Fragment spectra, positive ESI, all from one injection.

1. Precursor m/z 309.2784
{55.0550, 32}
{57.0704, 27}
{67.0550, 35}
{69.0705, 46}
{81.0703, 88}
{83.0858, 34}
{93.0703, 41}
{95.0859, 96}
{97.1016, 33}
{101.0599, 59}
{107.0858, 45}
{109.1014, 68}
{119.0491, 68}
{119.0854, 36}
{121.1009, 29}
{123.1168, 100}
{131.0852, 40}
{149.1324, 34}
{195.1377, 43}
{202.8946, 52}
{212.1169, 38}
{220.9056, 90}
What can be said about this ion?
By mass alone: 149.1324 C11H17+, 123.1168 C9H15+, 121.1009 C9H13+, 109.1014 C8H13+, 107.0858 C8H11+, 101.0599 C5H9O2+, 97.1016 C7H13+, 95.0859 C7H11+, 93.0703 C7H9+, 83.0858 C6H11+, 81.0703 C6H9+, 57.0704 C4H9+. RT 2324 s.

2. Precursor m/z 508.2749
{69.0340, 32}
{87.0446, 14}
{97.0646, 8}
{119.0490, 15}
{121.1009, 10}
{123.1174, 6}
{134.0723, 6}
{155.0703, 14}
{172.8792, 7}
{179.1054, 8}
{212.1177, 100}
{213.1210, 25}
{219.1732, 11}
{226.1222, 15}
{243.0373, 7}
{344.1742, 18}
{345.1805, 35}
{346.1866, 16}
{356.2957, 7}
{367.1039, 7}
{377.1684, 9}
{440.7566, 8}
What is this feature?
By mass alone: 155.0703 C8H11O3+, 123.1174 C9H15+, 121.1009 C9H13+, 119.0490 C8H7O+, 97.0646 C6H9O+, 87.0446 C4H7O2+, 69.0340 C4H5O+. RT 2323 s.

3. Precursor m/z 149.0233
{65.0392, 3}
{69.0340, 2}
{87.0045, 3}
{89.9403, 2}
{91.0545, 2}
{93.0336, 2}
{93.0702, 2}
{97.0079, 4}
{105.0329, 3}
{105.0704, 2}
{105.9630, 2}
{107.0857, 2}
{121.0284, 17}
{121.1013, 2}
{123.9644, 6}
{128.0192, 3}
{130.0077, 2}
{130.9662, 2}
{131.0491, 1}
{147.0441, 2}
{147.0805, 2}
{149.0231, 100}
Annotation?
The ion is C8H5O3+. Possibly formed in the source. RT 2325 s.

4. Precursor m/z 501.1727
{59.0496, 6} C3H7O+
{62.0655, 5}
{89.0602, 9} C4H9O2+
{99.0445, 6} C5H7O2+
{103.0757, 5} C5H11O2+
{105.0697, 11} C8H9+
{115.1407, 6}
{119.0491, 100} C8H7O+
{123.0422, 5}
{219.1740, 14} C15H23O+
{220.1766, 6}
{249.9910, 10}
{253.9864, 6}
{268.0020, 16}
{422.8519, 7}
{458.1157, 5}
Identity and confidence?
Likely formula C21H34O11 ([M+K]+, ion C21H34KO11+). Class: Carboxylic acids and derivatives. This ion alone may not settle the call. RT 2324 s.

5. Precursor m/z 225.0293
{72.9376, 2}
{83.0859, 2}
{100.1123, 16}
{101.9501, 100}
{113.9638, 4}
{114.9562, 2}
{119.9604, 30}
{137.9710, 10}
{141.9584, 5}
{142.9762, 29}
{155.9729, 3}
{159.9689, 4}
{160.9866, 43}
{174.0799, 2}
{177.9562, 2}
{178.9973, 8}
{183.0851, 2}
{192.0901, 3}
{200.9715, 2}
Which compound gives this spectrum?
Likely inorganic or metal-containing ion. RT 2320 s.

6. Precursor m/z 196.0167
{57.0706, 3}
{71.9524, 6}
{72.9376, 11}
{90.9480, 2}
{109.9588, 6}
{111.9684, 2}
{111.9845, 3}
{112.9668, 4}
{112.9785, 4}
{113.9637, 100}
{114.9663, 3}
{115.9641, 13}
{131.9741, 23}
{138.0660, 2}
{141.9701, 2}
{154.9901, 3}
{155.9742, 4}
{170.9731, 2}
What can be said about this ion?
Likely inorganic or metal-containing ion. RT 2318 s.

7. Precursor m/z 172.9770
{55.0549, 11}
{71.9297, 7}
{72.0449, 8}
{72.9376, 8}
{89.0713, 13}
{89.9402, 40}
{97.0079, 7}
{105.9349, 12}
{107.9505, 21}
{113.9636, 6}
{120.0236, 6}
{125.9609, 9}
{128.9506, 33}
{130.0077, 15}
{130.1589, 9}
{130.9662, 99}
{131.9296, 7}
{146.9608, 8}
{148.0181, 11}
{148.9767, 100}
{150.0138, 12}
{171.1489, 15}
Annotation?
Likely inorganic or metal-containing ion. RT 2323 s.

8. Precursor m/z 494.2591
{67.0546, 5} C5H7+
{69.0341, 100} C4H5O+
{69.0701, 4} C5H9+
{79.0546, 5} C6H7+
{81.0702, 4}
{85.0286, 5} C4H5O2+
{87.0444, 19} C4H7O2+
{93.0703, 6} C7H9+
{95.0857, 7} C7H11+
{97.0290, 4}
{97.0648, 4} C6H9O+
{99.0442, 6} C5H7O2+
{101.0598, 10} C5H9O2+
{105.0699, 7} C8H9+
{119.0491, 16} C8H7O+
{155.0701, 24} C8H11O3+
{156.0730, 5}
{159.1164, 5} C12H15+
{173.0807, 10} C8H13O4+
{187.0958, 5} C9H15O4+
{205.1074, 6} C9H17O5+
{212.1181, 11}
Annotation?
Ion formula probably C22H40NO11+. RT 2324 s.

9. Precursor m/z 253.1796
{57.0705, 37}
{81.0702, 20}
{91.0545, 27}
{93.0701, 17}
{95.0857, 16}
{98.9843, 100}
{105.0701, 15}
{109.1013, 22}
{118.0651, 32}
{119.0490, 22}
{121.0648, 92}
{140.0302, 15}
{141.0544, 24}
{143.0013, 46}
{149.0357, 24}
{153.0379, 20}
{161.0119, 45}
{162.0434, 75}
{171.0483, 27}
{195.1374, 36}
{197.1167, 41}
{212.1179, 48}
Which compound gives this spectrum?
Likely formula C15H24O3 ([M+H]+, ion C15H25O3+). Some main peaks are unassigned, so the spectrum may be mixed. RT 2318 s.

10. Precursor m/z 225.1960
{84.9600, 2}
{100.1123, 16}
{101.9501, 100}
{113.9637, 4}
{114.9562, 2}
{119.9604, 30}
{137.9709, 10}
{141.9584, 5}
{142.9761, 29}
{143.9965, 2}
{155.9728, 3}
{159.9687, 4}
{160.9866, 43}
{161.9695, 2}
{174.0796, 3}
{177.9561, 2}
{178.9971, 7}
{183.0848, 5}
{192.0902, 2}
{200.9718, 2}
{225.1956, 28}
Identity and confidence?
The ion is C13H25N2O+. Some main peaks are unassigned, so the spectrum may be mixed. RT 2320 s.

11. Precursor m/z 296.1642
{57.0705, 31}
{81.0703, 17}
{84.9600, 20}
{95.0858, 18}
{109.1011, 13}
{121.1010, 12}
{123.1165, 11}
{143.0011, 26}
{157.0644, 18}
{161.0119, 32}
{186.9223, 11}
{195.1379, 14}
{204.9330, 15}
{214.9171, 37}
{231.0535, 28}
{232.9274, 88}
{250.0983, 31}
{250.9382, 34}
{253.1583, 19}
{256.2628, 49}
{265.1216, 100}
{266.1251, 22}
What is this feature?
The ion is C19H22NO2+. Some main peaks are unassigned, so the spectrum may be mixed. RT 2317 s.

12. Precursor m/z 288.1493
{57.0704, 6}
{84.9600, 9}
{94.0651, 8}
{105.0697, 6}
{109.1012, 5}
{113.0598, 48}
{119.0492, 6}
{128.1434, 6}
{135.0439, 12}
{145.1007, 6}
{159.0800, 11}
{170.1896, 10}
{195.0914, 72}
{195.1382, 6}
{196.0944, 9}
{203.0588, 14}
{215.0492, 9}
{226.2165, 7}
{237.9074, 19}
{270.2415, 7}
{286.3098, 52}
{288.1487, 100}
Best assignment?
[M+H]+ of C19H17N3; a weak lead is C.I. Basic Red 9, N=C1C=CC(=C(c2ccc(N)cc2)c2ccc(N)cc2)C=C1 or something close to it. RT 2326 s.

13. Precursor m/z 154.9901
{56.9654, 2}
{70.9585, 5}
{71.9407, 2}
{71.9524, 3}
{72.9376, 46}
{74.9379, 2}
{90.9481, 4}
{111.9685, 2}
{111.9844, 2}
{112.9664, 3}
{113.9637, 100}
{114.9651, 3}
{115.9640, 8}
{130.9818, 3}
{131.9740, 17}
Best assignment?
Likely inorganic or metal-containing ion. RT 2317 s.

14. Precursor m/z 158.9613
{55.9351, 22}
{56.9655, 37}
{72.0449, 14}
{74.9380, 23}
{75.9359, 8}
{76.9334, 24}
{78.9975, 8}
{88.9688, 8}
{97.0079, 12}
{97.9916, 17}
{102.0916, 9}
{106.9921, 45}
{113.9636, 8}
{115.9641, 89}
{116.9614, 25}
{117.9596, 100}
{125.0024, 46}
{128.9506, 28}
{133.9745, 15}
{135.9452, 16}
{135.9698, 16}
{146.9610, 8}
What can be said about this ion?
Likely inorganic or metal-containing ion. RT 2326 s.

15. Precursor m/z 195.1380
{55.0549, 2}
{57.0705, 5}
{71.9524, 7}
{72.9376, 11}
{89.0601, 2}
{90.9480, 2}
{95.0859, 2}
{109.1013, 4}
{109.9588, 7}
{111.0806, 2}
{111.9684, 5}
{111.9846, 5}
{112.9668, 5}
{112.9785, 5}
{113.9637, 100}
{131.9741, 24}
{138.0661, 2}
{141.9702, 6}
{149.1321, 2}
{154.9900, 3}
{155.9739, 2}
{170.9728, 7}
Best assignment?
Likely formula C12H18O2 ([M+H]+, ion C12H19O2+). Some main peaks are unassigned, so the spectrum may be mixed. RT 2323 s.

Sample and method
Sample origin: Nelumbo nucifera
Instrument: Q Exactive
Study design: Lotus leaf (Nelumbinis Folium) was analysed by LC-MS/MS for a GNPS molecular networking workshop.
Sample metadata: material: leaf; method: Q Exactive
Study: Workshop molecular network
